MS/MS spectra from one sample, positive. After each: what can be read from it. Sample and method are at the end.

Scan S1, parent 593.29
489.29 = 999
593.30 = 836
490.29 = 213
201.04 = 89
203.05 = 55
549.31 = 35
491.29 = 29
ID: Tentatively C=C1C(OC2OC(CO)C(O)C(O)C2O)CC2C(C)(C)C(O)CCC2(C)C1CCC(C)=CCOC(=O)CC(=O)O or a related isomer (C29H46O11, [M+Na]+). Likely class: Prenol lipids. tR 178 s.
Candidates for C29H46O11 [M+Na]+, with the chance of each: C=C1C(OC2OC(CO)C(O)C(O)C2O)CC2C(C)(C)C(O)CCC2(C)C1CCC(C)=CCOC(=O)CC(=O)O: 0.51; something else: 0.49

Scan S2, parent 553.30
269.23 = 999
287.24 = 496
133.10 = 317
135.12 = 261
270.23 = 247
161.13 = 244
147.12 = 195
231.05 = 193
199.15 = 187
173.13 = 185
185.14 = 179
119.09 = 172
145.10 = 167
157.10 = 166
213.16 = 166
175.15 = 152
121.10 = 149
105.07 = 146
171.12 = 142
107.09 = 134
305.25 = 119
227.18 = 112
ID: Tentatively C=C1C(OC2OC(CO)C(O)C(O)C2O)CC2C(C)(C)C(O)CCC2(C)C1CCC(C)=CCOC(=O)CC(=O)O or a related isomer (C29H46O11, [M+H-H2O]+). tR 184 s.
Candidates for C29H46O11 [M+H-H2O]+, with the chance of each: C=C1C(OC2OC(CO)C(O)C(O)C2O)CC2C(C)(C)C(O)CCC2(C)C1CCC(C)=CCOC(=O)CC(=O)O: 0.64; C=C1C(OC2OC(COC(=O)CC(=O)O)C(O)C(O)C2O)CC2C(C)(C)C(O)CCC2(C)C1CCC(C)=CCO: 0.13; something else: 0.23

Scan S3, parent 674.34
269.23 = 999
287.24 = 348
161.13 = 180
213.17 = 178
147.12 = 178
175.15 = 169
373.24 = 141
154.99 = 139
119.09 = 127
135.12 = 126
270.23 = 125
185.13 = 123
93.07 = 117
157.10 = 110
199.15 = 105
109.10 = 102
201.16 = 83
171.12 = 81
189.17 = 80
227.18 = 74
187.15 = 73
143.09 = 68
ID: Tentative composition C32H52NO14+. tR 185 s.

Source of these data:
MS platform: Maxis II HD Bruker q-TOF
Run type: standard
Project: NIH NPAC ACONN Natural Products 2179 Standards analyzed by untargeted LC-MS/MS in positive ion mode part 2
